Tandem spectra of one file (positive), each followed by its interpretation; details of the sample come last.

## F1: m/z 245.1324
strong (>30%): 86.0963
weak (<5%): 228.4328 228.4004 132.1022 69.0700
Tentative composition C11H21N2O2S+. This ion alone may not settle the call. The spectrum may be mixed. Retention 148 s. CE 50.
Peak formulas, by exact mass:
86.0963 = C5H12N+

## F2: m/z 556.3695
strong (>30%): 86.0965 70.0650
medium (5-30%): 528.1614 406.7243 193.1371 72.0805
Tentative composition C27H50N5O7+. Retention 149 s. CE 50.
Peak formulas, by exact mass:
86.0965 = C5H12N+
72.0805 = C4H10N+
70.0650 = C4H8N+

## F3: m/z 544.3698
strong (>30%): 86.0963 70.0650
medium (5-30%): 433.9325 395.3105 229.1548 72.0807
Low-mass fragments fit 86.0963 C5H12N+, 72.0807 C4H10N+, 70.0650 C4H8N+. Retention 151 s. CE 50.

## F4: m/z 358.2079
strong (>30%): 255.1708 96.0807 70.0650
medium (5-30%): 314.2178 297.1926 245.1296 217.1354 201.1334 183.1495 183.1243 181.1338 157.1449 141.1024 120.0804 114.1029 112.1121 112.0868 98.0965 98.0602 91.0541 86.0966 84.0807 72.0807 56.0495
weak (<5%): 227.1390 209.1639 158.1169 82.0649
Tentative composition C15H28N5O5+. The call may need more than this one scan. Retention 151 s. CE 50.
Peak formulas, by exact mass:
314.2178 = C14H28N5O3+
297.1926 = C14H25N4O3+
255.1708 = C13H23N2O3+
227.1390 = C11H19N2O3+
209.1639 = C12H21N2O+
183.1495 = C10H19N2O+
183.1243 = C8H15N4O+
181.1338 = C10H17N2O+
158.1169 = C8H16NO2+
157.1449 = C7H17N4+
141.1024 = C7H13N2O+
120.0804 = C8H10N+
114.1029 = C5H12N3+
112.1121 = C7H14N+
112.0868 = C5H10N3+
98.0965 = C6H12N+
98.0602 = C5H8NO+
96.0807 = C6H10N+
91.0541 = C7H7+
86.0966 = C5H12N+
84.0807 = C5H10N+
82.0649 = C5H8N+
72.0807 = C4H10N+
70.0650 = C4H8N+
56.0495 = C3H6N+

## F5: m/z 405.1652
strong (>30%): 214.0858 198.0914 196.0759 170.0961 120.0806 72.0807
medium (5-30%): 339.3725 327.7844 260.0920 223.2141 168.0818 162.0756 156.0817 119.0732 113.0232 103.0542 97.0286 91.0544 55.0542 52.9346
C20H25N2O7+; most likely C20H24N2O7 as [M+H]+. No structure assigned. Likely class: Carboxylic acids and derivatives. Retention 148 s. CE 50.
Peak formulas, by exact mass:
260.0920 = C14H14NO4+
214.0858 = C13H12NO2+
198.0914 = C13H12NO+
196.0759 = C13H10NO+
170.0961 = C12H12N+
162.0756 = C6H12NO4+
120.0806 = C8H10N+
119.0732 = C8H9N+•
113.0232 = C5H5O3+
103.0542 = C8H7+
97.0286 = C5H5O2+
91.0544 = C7H7+
72.0807 = C4H10N+
55.0542 = C4H7+

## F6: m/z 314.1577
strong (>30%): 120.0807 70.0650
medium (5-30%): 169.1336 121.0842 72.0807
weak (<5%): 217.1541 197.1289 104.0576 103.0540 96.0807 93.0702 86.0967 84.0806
Tentatively Phe-Phe, NC(Cc1ccccc1)C(=O)NC(Cc1ccccc1)C(=O)O or a related isomer (C18H20N2O3, [M+H]+). The selected precursor is its M+1 isotope peak. The spectrum may be mixed. Retention 151 s. CE 50.

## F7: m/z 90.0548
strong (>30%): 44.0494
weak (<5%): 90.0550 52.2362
C3H8NO2+; most likely C3H7NO2 as [M+H]+. No structure assigned. A better scan would help confirm this. Retention 150 s. CE 50.
Candidates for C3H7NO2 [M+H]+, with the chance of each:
Alanine, CC(N)C(=O)O 0.31
beta-Alanine, NCCC(=O)O 0.03
Sarcosine, CNCC(=O)O 0.03
other 0.63
Peak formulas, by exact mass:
90.0550 = precursor
44.0494 = C2H6N+

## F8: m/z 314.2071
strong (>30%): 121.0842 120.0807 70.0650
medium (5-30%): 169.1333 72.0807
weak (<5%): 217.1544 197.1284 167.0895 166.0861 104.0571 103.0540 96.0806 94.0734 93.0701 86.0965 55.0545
Tentatively Pro-Val-Val, CC(C)C(NC(=O)C(NC(=O)C1CCCN1)C(C)C)C(=O)O or a related isomer (C15H27N3O4, [M+H]+). The spectrum may be mixed. Retention 149 s. CE 50.
Candidates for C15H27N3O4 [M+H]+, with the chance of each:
Pro-Val-Val, CC(C)C(NC(=O)C(NC(=O)C1CCCN1)C(C)C)C(=O)O 0.64
other 0.36
Peak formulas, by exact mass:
169.1333 = C9H17N2O+
120.0807 = C8H10N+
103.0540 = C8H7+
72.0807 = C4H10N+
70.0650 = C4H8N+

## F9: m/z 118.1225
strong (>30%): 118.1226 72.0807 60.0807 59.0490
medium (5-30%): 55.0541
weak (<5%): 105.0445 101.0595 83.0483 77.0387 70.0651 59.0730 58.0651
C6H16NO+; most likely C6H16NO as [M]+. No structure assigned. The spectrum may be mixed. Retention 153 s. CE 50.
Candidates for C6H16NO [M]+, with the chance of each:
2-methylcholine, CC(O)C[N+](C)(C)C 0.44
3-hydroxypropyl(trimethyl)azanium, C[N+](C)(C)CCCO 0.26
other 0.30
Peak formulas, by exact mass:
118.1226 = precursor
72.0807 = C4H10N+
70.0651 = C4H8N+
60.0807 = C3H10N+
59.0490 = C3H7O+
55.0541 = C4H7+

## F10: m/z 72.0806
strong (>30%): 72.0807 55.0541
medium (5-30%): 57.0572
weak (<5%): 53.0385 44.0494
Composition C4H10N+; not identified further. May be an in-source fragment. Retention 149 s. CE 50.
Peak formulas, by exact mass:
72.0807 = precursor
55.0541 = C4H7+

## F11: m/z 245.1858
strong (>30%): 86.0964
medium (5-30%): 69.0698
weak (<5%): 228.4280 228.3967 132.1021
Tentatively H-Leu-Ile-OH, CCC(C)C(NC(=O)C(N)CC(C)C)C(=O)O or a related isomer (C12H24N2O3, [M+H]+). Likely class: Carboxylic acids and derivatives. Retention 154 s. CE 50.
Candidates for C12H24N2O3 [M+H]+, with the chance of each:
Isoleucylisoleucine, CCC(C)C(N)C(=O)NC(C(=O)O)C(C)CC 0.06
Leucylleucine, CC(C)CC(N)C(=O)NC(CC(C)C)C(=O)O 0.05
H-Leu-Ile-OH, CCC(C)C(NC(=O)C(N)CC(C)C)C(=O)O 0.05
H-Ile-Leu-OH, CCC(C)C(N)C(=O)NC(CC(C)C)C(=O)O 0.04
other 0.80
Peak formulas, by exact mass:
86.0964 = C5H12N+
69.0698 = C5H9+

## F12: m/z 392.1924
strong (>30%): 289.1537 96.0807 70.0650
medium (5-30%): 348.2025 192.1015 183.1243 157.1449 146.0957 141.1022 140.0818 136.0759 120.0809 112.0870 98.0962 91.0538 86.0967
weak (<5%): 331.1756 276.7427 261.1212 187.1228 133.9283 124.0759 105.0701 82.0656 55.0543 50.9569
Tentative composition C18H26N5O5+. Retention 152 s. CE 50.
Peak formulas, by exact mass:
348.2025 = C17H26N5O3+
331.1756 = C17H23N4O3+
289.1537 = C16H21N2O3+
192.1015 = C11H14NO2+
183.1243 = C8H15N4O+
157.1449 = C7H17N4+
146.0957 = C10H12N+
141.1022 = C7H13N2O+
140.0818 = C6H10N3O+
136.0759 = C8H10NO+
124.0759 = C7H10NO+
120.0809 = C8H10N+
112.0870 = C5H10N3+
105.0701 = C8H9+
98.0962 = C6H12N+
96.0807 = C6H10N+
91.0538 = C7H7+
86.0967 = C5H12N+
70.0650 = C4H8N+

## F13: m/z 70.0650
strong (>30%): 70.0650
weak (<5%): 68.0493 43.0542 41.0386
Composition C4H8N+; not identified further. Retention 154 s. CE 50.
Peak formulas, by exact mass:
70.0650 = precursor
43.0542 = C3H7+
41.0386 = C3H5+

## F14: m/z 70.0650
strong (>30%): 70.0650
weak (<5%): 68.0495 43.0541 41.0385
Composition C4H8N+; not identified further. Retention 149 s. CE 50.
Peak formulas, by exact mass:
70.0650 = precursor
43.0541 = C3H7+
41.0385 = C3H5+

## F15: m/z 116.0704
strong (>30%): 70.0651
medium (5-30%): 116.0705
C5H10NO2+; most likely C5H9NO2 as [M+H]+. No structure assigned. Likely class: Carboxylic acids and derivatives. A better scan would help confirm this. Retention 152 s. CE 50.
Candidates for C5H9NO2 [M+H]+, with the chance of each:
Proline, O=C(O)C1CCCN1 0.33
other 0.67
Peak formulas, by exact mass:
116.0705 = precursor
70.0651 = C4H8N+

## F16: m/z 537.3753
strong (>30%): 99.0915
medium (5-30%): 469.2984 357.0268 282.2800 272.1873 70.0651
Low-mass fragments fit 99.0915 C5H11N2+, 70.0651 C4H8N+. Retention 152 s. CE 50.

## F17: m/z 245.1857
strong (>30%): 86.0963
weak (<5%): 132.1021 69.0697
Tentatively H-Leu-Ile-OH, CCC(C)C(NC(=O)C(N)CC(C)C)C(=O)O or a related isomer (C12H24N2O3, [M+H]+). Retention 149 s. CE 50.
Candidates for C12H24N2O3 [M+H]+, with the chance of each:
Isoleucylisoleucine, CCC(C)C(N)C(=O)NC(C(=O)O)C(C)CC 0.06
Leucylleucine, CC(C)CC(N)C(=O)NC(CC(C)C)C(=O)O 0.05
H-Leu-Ile-OH, CCC(C)C(NC(=O)C(N)CC(C)C)C(=O)O 0.05
H-Ile-Leu-OH, CCC(C)C(N)C(=O)NC(CC(C)C)C(=O)O 0.04
other 0.80
Peak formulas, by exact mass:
86.0963 = C5H12N+

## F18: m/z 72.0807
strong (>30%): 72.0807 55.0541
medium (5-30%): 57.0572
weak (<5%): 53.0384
Composition C4H10N+; not identified further. May be an in-source fragment. Retention 154 s. CE 50.
Peak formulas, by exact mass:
72.0807 = precursor
55.0541 = C4H7+

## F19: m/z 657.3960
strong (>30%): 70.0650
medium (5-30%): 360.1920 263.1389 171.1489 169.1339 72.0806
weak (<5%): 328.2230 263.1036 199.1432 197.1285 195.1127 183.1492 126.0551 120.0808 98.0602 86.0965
Tentatively CC(C)C(N)C(=O)NC(C(=O)NC(C(=O)N1CCCC1C(=O)N1CCCC1C(=O)NC(Cc1ccccc1)C(=O)O)C(C)C)C(C)C or a related isomer (C34H52N6O7, [M+H]+). Likely class: Polypeptides. Retention 149 s. CE 50.
Candidates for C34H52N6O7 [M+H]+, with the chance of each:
CC(C)C(N)C(=O)NC(C(=O)NC(C(=O)N1CCCC1C(=O)N1CCCC1C(=O)NC(Cc1ccccc1)C(=O)O)C(C)C)C(C)C 0.67
other 0.33
Peak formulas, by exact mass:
360.1920 = C19H26N3O4+
263.1389 = C14H19N2O3+
199.1432 = C10H19N2O2+
197.1285 = C10H17N2O2+
171.1489 = C9H19N2O+
169.1339 = C9H17N2O+
72.0806 = C4H10N+
70.0650 = C4H8N+

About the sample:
Species: Escherichia coli
Instrument: Thermo Orbitrap Exploris 240
Sample metadata: strain: clinical isolate; time: 0 h; treatment: untreated growth control; material: culture supernatant
Dataset: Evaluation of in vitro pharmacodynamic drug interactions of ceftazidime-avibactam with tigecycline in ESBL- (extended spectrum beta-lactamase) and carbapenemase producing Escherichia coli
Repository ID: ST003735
